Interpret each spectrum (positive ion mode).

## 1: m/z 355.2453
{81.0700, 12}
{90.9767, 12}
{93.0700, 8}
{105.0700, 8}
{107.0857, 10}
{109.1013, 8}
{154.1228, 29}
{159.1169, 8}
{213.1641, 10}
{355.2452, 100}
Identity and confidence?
By mass alone: 159.1169 C12H15+, 154.1228 C9H16NO+, 109.1013 C8H13+, 107.0857 C8H11+, 105.0700 C8H9+, 93.0700 C7H9+, 81.0700 C6H9+. It comes off at 3.8 min.

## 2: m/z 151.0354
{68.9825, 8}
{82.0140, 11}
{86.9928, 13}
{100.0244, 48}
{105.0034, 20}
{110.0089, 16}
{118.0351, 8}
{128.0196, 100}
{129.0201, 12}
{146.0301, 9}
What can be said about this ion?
Reads as magnesium adduct ion (MgC5H7N2O2+). (p = 0.79). It comes off at 4.9 min.

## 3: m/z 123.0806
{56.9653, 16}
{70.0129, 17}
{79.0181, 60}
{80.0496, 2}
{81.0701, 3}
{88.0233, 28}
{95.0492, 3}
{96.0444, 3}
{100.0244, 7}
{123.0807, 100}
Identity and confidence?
Likely formula C8H10O ([M+H]+, ion C8H11O+). It comes off at 3.6 min.

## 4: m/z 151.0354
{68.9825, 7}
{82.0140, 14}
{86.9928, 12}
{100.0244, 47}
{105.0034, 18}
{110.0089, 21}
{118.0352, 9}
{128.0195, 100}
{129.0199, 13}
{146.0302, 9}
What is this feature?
Reads as magnesium adduct ion (MgC5H7N2O2+). (p = 0.79). It comes off at 4.2 min.

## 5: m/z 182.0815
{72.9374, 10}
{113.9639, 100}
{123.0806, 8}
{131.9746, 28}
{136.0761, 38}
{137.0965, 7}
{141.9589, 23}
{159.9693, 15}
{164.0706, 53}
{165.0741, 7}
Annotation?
Neutral losses: H2O to 164.0706, CH2O2 to 136.0761. Fragment formulas: 164.0706 C9H10NO2+, 136.0761 C8H10NO+, 123.0806 C8H11O+. Tentative composition C9H12NO3+. Some main peaks are unassigned, so the spectrum may be mixed. It comes off at 2.7 min.

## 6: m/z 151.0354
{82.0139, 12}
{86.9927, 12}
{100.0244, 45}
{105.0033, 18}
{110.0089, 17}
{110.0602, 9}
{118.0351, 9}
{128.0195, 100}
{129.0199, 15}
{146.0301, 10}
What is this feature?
Reads as magnesium adduct ion (MgC5H7N2O2+). (p = 0.79). It comes off at 4.7 min.

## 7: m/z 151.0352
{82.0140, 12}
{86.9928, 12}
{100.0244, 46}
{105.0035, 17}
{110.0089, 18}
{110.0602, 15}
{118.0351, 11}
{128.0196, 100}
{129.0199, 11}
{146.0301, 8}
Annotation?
Reads as magnesium adduct ion (MgC5H7N2O2+). (p = 0.79). It comes off at 2.7 min.

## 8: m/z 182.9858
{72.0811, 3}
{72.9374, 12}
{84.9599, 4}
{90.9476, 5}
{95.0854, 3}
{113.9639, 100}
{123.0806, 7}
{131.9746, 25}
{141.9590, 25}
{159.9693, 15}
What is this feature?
Reads as inorganic or metal-containing ion. (p = 0.80). It comes off at 4.3 min.

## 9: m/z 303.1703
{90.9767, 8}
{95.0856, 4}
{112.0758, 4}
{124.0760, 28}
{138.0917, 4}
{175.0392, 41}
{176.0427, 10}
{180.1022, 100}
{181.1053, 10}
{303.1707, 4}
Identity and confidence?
Main product ions: 180.1022 C10H14NO2+, 175.0392 C10H7O3+. Tentative composition C17H23N2O3+. (p = 0.51). It comes off at 4.2 min.
Ranked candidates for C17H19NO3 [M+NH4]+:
- Piperine, O=C(C=CC=Cc1ccc2c(c1)OCO2)N1CCCCC1, p=0.21
- something else, p=0.79

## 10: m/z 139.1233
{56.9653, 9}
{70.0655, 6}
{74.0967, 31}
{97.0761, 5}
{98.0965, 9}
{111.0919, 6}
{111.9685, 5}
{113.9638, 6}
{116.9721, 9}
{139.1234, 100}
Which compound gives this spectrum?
Neutral losses: C2H4 to 111.0919, C3H6 to 97.0761. Tentative composition C8H15N2+. A better scan would help confirm this. (p = 0.72). It comes off at 4.8 min.

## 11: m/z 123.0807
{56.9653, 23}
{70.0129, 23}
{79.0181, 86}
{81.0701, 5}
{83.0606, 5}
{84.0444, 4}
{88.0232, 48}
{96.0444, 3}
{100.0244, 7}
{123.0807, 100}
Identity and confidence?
Fragments: 81.0701 C6H9+, 79.0181 C5H3O+. Likely formula C8H10O ([M+H]+, ion C8H11O+). It comes off at 4.1 min.

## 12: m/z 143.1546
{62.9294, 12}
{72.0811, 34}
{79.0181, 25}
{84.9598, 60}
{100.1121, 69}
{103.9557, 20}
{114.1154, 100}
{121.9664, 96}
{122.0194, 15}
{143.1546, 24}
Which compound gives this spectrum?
Fragment formulas: 100.1121 C6H14N+, 72.0811 C4H10N+. Likely formula C8H18N2 ([M+H]+, ion C8H19N2+). Some main peaks are unassigned, so the spectrum may be mixed. It comes off at 4.7 min.

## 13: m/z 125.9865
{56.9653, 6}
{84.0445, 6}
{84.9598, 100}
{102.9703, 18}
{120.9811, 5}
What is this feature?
Reads as calcium adduct ion (CaC3H4NO2+). (p = 0.65). It comes off at 4.8 min.

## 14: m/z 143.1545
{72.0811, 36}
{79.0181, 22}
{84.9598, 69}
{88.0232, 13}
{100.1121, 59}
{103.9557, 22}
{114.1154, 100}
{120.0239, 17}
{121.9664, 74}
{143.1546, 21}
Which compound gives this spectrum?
Likely formula C8H18N2 ([M+H]+, ion C8H19N2+). Some main peaks are unassigned, so the spectrum may be mixed. It comes off at 4.5 min.

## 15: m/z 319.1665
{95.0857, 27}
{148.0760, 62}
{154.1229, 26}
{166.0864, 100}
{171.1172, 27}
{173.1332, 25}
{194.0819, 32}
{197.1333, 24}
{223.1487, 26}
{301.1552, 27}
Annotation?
Neutral losses: H2O to 301.1552. Likely formula C17H22N2O4 ([M+H]+, ion C17H23N2O4+). A better scan would help confirm this. (p = 0.74). It comes off at 3.4 min.

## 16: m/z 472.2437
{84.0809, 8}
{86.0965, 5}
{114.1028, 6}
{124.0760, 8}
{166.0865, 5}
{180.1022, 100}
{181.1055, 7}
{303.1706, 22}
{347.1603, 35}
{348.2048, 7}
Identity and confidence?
Likely formula C25H33N3O6 ([M+H]+, ion C25H34N3O6+). A better scan would help confirm this. (p = 0.74). It comes off at 3.5 min.

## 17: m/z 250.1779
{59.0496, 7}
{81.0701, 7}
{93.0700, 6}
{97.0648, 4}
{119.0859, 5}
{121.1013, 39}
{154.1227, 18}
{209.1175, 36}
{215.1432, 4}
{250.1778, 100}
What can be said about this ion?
Tentatively 13-aminotridec-8-enoic acid, NCCCCC=CCCCCCCC(=O)O or a related isomer (C13H25NO2, [M+Na]+). Another ion of the same compound would help confirm this. (p = 0.62). It comes off at 4.6 min.

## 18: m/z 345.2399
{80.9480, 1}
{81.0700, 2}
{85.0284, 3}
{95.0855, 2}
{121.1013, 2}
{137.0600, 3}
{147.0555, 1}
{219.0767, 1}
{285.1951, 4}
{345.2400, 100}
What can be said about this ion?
By mass alone: 137.0600 C8H9O2+, 121.1013 C9H13+, 95.0855 C7H11+, 85.0284 C4H5O2+, 81.0700 C6H9+. It comes off at 4.4 min.

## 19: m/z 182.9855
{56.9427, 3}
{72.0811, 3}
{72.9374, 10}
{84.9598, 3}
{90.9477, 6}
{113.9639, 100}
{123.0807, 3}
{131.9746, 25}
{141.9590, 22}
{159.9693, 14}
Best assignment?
Reads as inorganic or metal-containing ion. (p = 0.80). It comes off at 4.5 min.

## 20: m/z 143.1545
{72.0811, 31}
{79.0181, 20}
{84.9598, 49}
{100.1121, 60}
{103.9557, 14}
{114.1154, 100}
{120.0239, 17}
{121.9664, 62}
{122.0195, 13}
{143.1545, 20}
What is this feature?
Fragment formulas: 100.1121 C6H14N+, 72.0811 C4H10N+. Likely formula C8H18N2 ([M+H]+, ion C8H19N2+). (p = 0.73). It comes off at 4.3 min.

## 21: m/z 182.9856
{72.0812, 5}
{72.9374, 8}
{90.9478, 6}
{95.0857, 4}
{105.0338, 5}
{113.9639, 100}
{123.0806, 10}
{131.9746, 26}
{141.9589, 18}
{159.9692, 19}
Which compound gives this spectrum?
Reads as inorganic or metal-containing ion. (p = 0.80). It comes off at 4.9 min.

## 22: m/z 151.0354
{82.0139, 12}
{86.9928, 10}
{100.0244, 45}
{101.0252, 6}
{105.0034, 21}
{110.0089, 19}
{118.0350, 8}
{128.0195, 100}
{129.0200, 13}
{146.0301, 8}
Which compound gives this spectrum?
Reads as magnesium adduct ion (MgC5H7N2O2+). (p = 0.79). It comes off at 4.5 min.

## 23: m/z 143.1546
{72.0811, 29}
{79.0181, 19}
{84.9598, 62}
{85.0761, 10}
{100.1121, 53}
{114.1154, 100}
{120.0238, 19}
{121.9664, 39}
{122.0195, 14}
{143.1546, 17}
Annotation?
Fragment formulas: 100.1121 C6H14N+, 85.0761 C4H9N2+, 72.0811 C4H10N+. Likely formula C8H18N2 ([M+H]+, ion C8H19N2+). (p = 0.73). It comes off at 3.9 min.

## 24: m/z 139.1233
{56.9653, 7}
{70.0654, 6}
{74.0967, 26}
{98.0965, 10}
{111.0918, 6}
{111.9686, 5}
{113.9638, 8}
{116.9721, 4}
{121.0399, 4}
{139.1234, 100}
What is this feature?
Neutral losses: C2H4 to 111.0918. Tentative composition C8H15N2+. The call may need more than this one scan. (p = 0.73). It comes off at 4.2 min.

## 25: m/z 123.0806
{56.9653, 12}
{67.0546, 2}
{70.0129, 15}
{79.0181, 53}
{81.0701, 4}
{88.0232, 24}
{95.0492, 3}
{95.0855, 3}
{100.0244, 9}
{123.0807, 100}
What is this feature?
Fragment formulas: 95.0855 C7H11+, 95.0492 C6H7O+, 81.0701 C6H9+, 79.0181 C5H3O+. Likely formula C8H10O ([M+H]+, ion C8H11O+). It comes off at 3.4 min.

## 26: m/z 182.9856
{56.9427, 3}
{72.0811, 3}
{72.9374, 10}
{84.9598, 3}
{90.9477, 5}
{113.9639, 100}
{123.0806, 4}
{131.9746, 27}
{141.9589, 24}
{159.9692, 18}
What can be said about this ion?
Reads as inorganic or metal-containing ion. (p = 0.80). It comes off at 3.9 min.

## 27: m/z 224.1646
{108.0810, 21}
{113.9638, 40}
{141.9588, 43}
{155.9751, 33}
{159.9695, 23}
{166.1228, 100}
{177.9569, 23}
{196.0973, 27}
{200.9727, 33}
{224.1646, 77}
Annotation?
Main product ions: 166.1228 C10H16NO+, 108.0810 C7H10N+. Likely formula C13H21NO2 ([M+H]+, ion C13H22NO2+). It comes off at 3.6 min.

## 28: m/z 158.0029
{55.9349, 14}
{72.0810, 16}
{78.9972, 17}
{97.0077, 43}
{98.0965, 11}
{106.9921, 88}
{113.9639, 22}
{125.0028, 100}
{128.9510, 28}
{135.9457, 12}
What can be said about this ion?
Unassigned. It comes off at 3.3 min.

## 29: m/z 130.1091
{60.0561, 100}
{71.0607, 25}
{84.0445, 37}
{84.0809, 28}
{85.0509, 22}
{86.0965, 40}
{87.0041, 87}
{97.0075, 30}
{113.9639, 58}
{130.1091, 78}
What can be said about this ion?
Neutral losses: C2H7N to 85.0509. Likely formula C4H11N5 ([M+H]+, ion C4H12N5+). It comes off at 3.3 min.

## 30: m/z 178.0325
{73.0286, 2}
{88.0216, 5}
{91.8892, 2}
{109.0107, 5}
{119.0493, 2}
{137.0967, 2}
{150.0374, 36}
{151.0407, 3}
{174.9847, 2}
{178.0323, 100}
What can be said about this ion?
Neutral losses: CO to 150.0374. Tentative formulas, best first: C9H8NOS+ (49% of fragment height). Assuming C9H8NOS+: assigned ions: 150.0374 C8H8NS+, 119.0493 C8H7O+, 109.0107 C6H5S+. It comes off at 3.5 min.

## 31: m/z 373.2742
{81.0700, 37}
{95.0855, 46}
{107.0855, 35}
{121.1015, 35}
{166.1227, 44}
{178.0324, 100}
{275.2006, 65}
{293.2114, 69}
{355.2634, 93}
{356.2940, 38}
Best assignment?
Neutral losses: H2O to 355.2634. Fragment formulas: 355.2634 C24H35O2+, 293.2114 C18H29O3+, 275.2006 C18H27O2+, 95.0855 C7H11+. Composition C24H37O3+; not identified further. (p = 0.99). It comes off at 4.5 min.

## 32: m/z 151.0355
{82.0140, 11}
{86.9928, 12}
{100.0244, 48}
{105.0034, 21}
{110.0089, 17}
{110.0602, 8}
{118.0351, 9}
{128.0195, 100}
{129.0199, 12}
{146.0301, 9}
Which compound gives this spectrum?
Reads as magnesium adduct ion (MgC5H7N2O2+). (p = 0.79). It comes off at 3.8 min.

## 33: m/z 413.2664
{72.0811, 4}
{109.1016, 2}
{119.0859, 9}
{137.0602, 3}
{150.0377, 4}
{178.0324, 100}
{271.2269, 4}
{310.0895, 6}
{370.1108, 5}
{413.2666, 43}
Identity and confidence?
Tentative composition C24H38NaO4+. A better scan would help confirm this. Some main peaks are unassigned, so the spectrum may be mixed. It comes off at 4.5 min.

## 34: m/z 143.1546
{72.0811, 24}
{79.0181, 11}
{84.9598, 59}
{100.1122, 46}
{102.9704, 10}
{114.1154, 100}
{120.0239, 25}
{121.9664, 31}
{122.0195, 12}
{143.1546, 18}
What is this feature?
Fragments: 100.1122 C6H14N+, 72.0811 C4H10N+. Likely formula C8H18N2 ([M+H]+, ion C8H19N2+). (p = 0.83). It comes off at 3.6 min.
